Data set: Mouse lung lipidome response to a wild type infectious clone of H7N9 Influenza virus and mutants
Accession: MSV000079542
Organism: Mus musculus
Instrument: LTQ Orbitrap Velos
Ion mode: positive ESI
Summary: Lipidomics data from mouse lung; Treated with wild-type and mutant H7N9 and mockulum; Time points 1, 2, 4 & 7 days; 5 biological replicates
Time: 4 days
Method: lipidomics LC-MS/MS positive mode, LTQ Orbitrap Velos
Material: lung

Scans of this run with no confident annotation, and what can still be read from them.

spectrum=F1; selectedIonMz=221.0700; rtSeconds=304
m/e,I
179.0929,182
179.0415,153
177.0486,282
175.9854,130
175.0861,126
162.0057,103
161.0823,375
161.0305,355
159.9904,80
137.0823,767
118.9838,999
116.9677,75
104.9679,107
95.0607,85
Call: Fragments with one fitting formula: 95.0607 C5H7N2+.

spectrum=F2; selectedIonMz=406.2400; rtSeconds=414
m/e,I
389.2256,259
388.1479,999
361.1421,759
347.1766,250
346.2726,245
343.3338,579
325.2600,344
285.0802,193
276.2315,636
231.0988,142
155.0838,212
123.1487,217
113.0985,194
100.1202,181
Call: Unknown.

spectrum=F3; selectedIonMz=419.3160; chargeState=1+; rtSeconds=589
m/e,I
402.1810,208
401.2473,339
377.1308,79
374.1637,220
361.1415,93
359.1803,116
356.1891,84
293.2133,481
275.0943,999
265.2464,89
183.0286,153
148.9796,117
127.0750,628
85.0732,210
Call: Tentative composition C26H43O4+. Much of the strong signal is not assigned to this ion.

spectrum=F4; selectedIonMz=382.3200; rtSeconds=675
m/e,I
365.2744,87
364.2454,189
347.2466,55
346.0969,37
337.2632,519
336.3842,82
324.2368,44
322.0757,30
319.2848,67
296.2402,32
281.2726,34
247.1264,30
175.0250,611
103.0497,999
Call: Losses from the precursor: C2H7N to 337.2632. Fragments with one fitting formula: 103.0497 C3H7N2O2+.

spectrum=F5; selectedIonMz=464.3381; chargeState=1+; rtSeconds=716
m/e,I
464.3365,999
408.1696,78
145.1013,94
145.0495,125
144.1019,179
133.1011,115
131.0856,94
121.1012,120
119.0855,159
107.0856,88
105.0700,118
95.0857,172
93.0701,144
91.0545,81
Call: Tentatively the lipid CAR 20:4;O (C27H45NO5, [M+H]+). Estimated probability 0.58.
Peak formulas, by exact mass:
  464.3365 = precursor
  145.1013 = C11H13+
  145.0495 = C6H9O4+
  144.1019 = C7H14NO2+
  133.1011 = C10H13+
  131.0856 = C10H11+
  121.1012 = C9H13+
  119.0855 = C9H11+
  107.0856 = C8H11+
  105.0700 = C8H9+
  95.0857 = C7H11+
  93.0701 = C7H9+
  91.0545 = C7H7+

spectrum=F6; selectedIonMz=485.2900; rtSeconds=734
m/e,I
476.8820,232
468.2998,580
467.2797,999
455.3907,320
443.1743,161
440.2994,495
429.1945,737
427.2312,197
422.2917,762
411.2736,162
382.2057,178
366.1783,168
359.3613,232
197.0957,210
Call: Tentative composition C29H41O6+.

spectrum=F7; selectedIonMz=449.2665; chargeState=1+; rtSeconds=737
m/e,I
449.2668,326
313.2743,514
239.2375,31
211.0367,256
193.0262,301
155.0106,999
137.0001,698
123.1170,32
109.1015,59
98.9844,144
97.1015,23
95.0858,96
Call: Candidate ion formulas, none certain: C22H42O7P+ (98% of fragment height). The first would be C22H41O7P as [M+H]+. Assuming C22H42O7P+: assigned ions: 313.2743 C19H37O3+, 211.0367 C6H12O6P+, 193.0262 C6H10O5P+, 155.0106 C3H8O5P+, 137.0001 C3H6O4P+, 109.1015 C8H13+, 98.9844 H4O4P+, 95.0858 C7H11+.

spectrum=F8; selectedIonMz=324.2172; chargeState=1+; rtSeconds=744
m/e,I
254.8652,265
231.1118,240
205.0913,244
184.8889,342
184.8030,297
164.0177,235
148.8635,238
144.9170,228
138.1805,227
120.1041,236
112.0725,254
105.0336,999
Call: Tentative composition C18H30NO4+.

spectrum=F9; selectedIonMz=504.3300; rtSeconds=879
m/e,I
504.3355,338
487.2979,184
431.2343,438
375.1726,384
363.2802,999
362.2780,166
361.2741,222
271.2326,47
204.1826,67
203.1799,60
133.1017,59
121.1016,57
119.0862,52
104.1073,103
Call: Fragments with one fitting formula: 133.1017 C10H13+, 121.1016 C9H13+, 119.0862 C9H11+, 104.1073 C5H14NO+.

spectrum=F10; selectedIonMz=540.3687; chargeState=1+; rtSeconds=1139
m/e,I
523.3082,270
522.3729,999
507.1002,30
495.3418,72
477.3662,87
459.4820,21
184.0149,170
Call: Ion formula C26H55NO8P+; adduct and structure open. This scan alone may not settle the call. Much of the strong signal is not assigned to this ion.

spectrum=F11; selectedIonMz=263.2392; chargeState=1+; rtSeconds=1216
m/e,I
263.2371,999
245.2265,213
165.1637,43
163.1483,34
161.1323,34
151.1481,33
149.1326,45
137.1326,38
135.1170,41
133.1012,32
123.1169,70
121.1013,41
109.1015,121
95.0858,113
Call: Fragments with one fitting formula: 109.1015 C8H13+, 95.0858 C7H11+.

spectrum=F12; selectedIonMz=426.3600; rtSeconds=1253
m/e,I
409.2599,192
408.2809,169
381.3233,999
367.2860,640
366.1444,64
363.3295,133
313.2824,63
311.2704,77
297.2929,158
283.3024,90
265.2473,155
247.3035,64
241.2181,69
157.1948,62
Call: Losses from the precursor: C3H9N to 367.2860. Fragments with one fitting formula: 157.1948 C11H25+.

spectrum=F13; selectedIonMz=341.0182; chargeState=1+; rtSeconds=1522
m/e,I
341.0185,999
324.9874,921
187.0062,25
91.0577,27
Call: Candidate ion formulas, none certain: C14H14ClN2O2S2+ (89% of fragment height).

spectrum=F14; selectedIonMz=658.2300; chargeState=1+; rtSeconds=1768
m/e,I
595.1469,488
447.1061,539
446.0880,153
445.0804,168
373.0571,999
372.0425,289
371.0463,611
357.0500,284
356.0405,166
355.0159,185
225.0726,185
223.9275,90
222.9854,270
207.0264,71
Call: Tentative composition C31H38Cl2N7O5+. Estimated probability 0.59.
Peak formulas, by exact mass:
  445.0804 = C16H19Cl2N6O5+
  373.0571 = C13H15Cl2N6O3+
  372.0425 = C17H12Cl2N5O+
  225.0726 = C7H9N6O3+

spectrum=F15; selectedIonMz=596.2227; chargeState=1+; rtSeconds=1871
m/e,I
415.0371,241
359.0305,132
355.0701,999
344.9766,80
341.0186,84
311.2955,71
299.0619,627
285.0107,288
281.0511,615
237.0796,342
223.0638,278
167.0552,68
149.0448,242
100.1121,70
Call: Fragments with one fitting formula: 149.0448 C5H9O5+, 100.1121 C6H14N+.

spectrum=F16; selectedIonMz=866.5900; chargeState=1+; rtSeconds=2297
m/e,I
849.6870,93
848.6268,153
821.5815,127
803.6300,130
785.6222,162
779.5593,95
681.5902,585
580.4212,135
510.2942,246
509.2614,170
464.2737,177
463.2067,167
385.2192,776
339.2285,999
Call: Tentatively the lipid PS 42:5 (C48H84NO10P, [M+H]+). Estimated probability 0.66.
Peak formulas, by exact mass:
  779.5593 = C45H80O8P+ (C3H5NO2 lost)
  580.4212 = C33H58NO7+
  339.2285 = C16H36O5P+

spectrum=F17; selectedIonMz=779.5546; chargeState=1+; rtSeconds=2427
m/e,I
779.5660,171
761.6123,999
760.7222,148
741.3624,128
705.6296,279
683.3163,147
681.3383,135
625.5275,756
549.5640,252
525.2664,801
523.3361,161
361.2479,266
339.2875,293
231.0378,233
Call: Tentative composition C40H80N2O10P+.

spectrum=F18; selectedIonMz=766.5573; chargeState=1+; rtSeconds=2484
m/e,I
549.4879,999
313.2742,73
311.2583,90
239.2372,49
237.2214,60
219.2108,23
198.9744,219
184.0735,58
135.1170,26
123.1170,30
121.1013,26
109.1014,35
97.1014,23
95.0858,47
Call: Tentative composition C40H81NO10P+. Estimated probability 0.54.
Peak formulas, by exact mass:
  549.4879 = C35H65O4+
  313.2742 = C19H37O3+
  311.2583 = C19H35O3+
  239.2372 = C16H31O+
  237.2214 = C16H29O+
  184.0735 = C5H15NO4P+
  95.0858 = C7H11+

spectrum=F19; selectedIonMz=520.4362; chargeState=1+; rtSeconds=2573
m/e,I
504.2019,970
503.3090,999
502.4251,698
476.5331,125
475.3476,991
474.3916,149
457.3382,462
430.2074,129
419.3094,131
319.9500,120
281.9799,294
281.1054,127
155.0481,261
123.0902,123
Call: Tentative composition C32H58NO4+. Much of the strong signal is not assigned to this ion.

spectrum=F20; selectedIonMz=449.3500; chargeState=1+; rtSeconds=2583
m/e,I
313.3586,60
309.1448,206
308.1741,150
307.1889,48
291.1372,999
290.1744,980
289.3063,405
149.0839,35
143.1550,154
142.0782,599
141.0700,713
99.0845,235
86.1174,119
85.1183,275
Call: Fragments with one fitting formula: 143.1550 C8H19N2+, 141.0700 C11H9+.

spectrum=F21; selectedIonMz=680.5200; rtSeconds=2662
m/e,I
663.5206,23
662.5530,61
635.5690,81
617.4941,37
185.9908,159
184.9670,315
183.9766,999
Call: Likely inorganic or metal-containing ion. Estimated probability 0.80.

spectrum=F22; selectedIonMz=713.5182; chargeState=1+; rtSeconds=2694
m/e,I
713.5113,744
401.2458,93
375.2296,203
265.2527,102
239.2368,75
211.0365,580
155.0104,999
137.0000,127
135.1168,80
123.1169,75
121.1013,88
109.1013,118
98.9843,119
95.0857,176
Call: Fragments with one fitting formula: 135.1168 C10H15+, 123.1169 C9H15+, 121.1013 C9H13+, 109.1013 C8H13+, 95.0857 C7H11+.

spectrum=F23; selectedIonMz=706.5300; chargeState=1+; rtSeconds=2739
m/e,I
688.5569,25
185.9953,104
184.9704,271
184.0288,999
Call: Candidate ion formulas, none certain: C38H78NO6P2+ (88% of fragment height).

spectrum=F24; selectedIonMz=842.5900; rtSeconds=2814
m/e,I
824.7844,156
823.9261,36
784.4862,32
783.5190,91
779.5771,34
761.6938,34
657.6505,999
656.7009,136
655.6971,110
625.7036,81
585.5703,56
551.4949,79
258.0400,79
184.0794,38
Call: Tentative composition C46H85NO10P+. This scan alone may not settle the call.

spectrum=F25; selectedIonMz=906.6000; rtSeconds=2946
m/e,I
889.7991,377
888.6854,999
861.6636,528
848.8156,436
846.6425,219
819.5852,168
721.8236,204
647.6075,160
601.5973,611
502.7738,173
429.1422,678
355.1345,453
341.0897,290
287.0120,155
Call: Tentative composition C47H87NO13P+. What was isolated is the M+2 isotope of that ion.

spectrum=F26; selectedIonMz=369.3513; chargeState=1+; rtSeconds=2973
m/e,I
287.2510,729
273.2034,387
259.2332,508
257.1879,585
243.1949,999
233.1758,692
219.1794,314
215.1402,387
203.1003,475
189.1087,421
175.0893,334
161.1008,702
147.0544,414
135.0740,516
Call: Ion formula C27H45+; adduct and structure open. This scan alone may not settle the call. Much of the strong signal is not assigned to this ion.

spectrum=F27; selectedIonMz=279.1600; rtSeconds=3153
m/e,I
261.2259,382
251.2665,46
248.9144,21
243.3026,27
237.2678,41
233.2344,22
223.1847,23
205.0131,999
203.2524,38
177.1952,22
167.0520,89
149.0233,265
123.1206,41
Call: Ion formula C16H23O4+; adduct and structure open. This scan alone may not settle the call. Much of the strong signal is not assigned to this ion.

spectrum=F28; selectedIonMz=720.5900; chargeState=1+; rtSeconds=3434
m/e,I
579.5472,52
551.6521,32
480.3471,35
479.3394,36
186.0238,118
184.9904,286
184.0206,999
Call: Tentative composition C40H83NO7P+. This ion alone may not settle the call. Much of the strong signal is not assigned to this ion.

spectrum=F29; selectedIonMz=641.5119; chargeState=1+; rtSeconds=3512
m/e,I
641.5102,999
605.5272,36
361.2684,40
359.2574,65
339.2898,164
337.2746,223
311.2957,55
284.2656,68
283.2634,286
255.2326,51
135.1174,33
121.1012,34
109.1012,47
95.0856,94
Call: C39H70NaO5+; most likely C39H70O5 as [M+Na]+. No structure assigned. Class: Glycerolipids. Estimated probability 0.75.
Peak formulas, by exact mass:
  641.5102 = precursor
  339.2898 = C21H39O3+
  337.2746 = C21H37O3+
  311.2957 = C20H39O2+
  283.2634 = C18H35O2+
  255.2326 = C16H31O2+
  135.1174 = C10H15+
  121.1012 = C9H13+
  109.1012 = C8H13+
  95.0856 = C7H11+
